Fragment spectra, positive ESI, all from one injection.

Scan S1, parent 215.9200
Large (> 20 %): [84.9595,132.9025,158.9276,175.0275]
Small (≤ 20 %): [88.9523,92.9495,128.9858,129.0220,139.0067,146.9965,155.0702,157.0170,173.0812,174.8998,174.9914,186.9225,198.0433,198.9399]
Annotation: Likely inorganic or metal-containing ion. Elutes at 60 s.

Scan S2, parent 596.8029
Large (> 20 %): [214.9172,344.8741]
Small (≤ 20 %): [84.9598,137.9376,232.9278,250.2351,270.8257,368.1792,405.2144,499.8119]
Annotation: Likely inorganic or metal-containing ion. Elutes at 60 s.

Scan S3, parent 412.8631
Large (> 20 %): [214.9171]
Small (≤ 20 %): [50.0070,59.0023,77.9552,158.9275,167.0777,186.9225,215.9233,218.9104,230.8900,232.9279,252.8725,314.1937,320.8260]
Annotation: Likely inorganic or metal-containing ion. Elutes at 63 s.

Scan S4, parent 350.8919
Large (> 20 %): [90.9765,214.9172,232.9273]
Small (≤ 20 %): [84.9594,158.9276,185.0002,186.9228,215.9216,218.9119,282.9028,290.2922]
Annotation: Likely inorganic or metal-containing ion. Elutes at 64 s.

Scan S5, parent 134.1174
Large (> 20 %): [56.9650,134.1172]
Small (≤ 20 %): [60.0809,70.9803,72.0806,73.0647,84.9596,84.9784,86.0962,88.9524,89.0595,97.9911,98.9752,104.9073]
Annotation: Ion formula C6H16NO2+; adduct and structure open. This scan alone may not settle the call. Elutes at 64 s.

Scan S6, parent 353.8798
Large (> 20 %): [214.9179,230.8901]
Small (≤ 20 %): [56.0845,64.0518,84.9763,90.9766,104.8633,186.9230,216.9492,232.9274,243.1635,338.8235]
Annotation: Likely inorganic or metal-containing ion. Elutes at 64 s.

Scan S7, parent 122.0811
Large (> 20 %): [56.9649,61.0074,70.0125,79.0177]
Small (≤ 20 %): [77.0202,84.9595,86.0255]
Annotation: Ion formula probably C4H12NO3+. May be an in-source fragment. Much of the strong signal is not assigned to this ion. Elutes at 65 s.

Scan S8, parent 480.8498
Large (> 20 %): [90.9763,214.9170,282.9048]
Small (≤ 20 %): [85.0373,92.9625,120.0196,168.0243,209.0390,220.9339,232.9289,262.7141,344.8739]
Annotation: Likely inorganic or metal-containing ion. Elutes at 65 s.

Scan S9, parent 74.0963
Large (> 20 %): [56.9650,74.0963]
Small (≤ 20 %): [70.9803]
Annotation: Ion formula C4H12N+; adduct and structure open. May be an in-source fragment. Elutes at 68 s.

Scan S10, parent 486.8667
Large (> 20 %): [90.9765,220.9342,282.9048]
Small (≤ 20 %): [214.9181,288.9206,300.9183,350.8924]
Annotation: Likely inorganic or metal-containing ion. Elutes at 68 s.

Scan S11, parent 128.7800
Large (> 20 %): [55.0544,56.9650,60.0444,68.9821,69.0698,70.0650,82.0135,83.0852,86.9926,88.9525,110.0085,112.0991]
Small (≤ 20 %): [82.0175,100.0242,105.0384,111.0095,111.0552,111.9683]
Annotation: No formula scored well. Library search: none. Elutes at 69 s.

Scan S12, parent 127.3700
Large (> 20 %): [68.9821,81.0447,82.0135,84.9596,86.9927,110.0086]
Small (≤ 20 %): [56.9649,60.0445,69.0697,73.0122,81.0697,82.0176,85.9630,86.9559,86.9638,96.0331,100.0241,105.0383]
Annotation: No formula scored well. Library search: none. Elutes at 69 s.

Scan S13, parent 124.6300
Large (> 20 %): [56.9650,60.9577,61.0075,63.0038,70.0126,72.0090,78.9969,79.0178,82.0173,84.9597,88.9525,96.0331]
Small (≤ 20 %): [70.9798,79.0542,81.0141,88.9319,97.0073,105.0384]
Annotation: No formula scored well. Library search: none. Elutes at 70 s.

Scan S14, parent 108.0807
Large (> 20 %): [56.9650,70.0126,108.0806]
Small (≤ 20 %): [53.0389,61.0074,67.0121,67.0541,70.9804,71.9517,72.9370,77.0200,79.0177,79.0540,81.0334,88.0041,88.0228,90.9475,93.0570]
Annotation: Ion formula probably C7H10N+. Elutes at 71 s.

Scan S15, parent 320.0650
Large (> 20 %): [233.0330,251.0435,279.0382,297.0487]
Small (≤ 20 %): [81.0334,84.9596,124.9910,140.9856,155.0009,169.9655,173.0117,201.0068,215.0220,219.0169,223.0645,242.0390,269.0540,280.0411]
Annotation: Formula candidates: C8H20NO8P2+ (73% of fragment height). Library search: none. Elutes at 71 s.

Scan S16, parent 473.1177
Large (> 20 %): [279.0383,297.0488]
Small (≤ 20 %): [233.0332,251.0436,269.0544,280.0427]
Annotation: Formula candidates: C22H21N2O10+ (100% of fragment height). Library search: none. Elutes at 74 s.

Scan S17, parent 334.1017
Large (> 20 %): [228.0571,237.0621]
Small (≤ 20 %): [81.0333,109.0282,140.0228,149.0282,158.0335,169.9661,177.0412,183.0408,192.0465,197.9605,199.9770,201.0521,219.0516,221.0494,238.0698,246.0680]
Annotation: Formula candidates: C16H17FN3O2S+ (60% of fragment height). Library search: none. Elutes at 75 s.

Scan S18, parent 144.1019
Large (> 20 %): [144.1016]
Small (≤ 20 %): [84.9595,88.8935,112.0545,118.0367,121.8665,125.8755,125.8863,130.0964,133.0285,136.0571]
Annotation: Ion formula probably C7H14NO2+. Elutes at 75 s.

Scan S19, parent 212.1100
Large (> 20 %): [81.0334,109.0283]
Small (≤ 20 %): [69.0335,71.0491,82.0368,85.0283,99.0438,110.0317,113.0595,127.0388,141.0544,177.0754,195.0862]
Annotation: Fragments with one fitting formula: 69.0335 C4H5O+. No formula scored well. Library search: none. Elutes at 76 s.

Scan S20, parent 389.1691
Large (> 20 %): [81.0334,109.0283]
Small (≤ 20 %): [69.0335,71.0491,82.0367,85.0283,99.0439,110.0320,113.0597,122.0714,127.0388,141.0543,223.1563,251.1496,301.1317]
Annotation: Fragments with one fitting formula: 127.0388 C6H7O3+, 109.0283 C6H5O2+, 81.0334 C5H5O+. Formula candidates: C20H25N2O6+ (92% of fragment height). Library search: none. Elutes at 78 s.

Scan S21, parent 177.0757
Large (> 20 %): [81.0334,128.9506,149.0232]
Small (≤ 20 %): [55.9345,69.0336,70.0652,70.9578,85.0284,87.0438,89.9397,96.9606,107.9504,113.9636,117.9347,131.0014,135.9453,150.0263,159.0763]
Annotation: Ion formula probably C7H13O5+. Much of the strong signal is not assigned to this ion. Elutes at 78 s.

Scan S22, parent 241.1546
Large (> 20 %): [241.1541 [C12H21N2O3+ precursor]]
Small (≤ 20 %): [69.0335 [C4H5O+],71.0490 [C4H7O+],81.0332 [C5H5O+],83.0487 [C5H7O+],85.0281 [C4H5O2+],87.0437 [C4H7O2+],97.0283 [C5H5O2+],99.0440 [C5H7O2+],115.0386 [C5H7O3+],123.0440 [C7H7O2+],125.0228 [C6H5O3+],141.0542 [C7H9O3+],164.0703 [C9H10NO2+ (C3H11NO lost)],169.0489,194.0804,196.0962 [C10H14NO3+ (C2H7N lost)],224.0910]
Annotation: C12H21N2O3+; most likely C12H20N2O3 as [M+H]+. No structure assigned. Elutes at 78 s.

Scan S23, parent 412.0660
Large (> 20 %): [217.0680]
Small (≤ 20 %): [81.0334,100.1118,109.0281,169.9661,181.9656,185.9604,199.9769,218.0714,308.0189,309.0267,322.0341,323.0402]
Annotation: Fragments with one fitting formula: 100.1118 C6H14N+, 81.0334 C5H5O+. No formula scored well. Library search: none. Elutes at 79 s.

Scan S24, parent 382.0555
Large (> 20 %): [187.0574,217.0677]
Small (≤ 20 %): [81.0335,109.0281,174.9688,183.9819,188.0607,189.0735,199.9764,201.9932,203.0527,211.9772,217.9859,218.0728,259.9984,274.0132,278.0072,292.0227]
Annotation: Fragments with one fitting formula: 81.0335 C5H5O+. Formula candidates: C14H17NNaO8S+ (91% of fragment height). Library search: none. Elutes at 80 s.

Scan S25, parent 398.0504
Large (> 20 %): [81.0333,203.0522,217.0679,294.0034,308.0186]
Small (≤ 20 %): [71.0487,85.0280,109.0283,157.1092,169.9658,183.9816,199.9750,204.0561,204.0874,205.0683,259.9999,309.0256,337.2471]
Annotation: Fragments with one fitting formula: 109.0283 C6H5O2+, 85.0280 C4H5O2+. Formula candidates: C17H14F2NO6S+ (88% of fragment height); C20H16NO4S2+ (88% of fragment height). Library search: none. Elutes at 81 s.

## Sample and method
Listed for the study as a whole: Bacteria, Fungi
Instrument: Q Exactive Plus
Preparation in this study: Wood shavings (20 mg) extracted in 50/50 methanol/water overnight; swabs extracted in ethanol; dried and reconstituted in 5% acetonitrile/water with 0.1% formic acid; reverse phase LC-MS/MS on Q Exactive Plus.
Method: reverse phase LC-MS/MS, Q Exactive Plus
Material: wood shavings extract
Extract: 50% methanol soak
Data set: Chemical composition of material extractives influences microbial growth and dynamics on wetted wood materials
Keywords: metabolomics, built environment, wood
MassIVE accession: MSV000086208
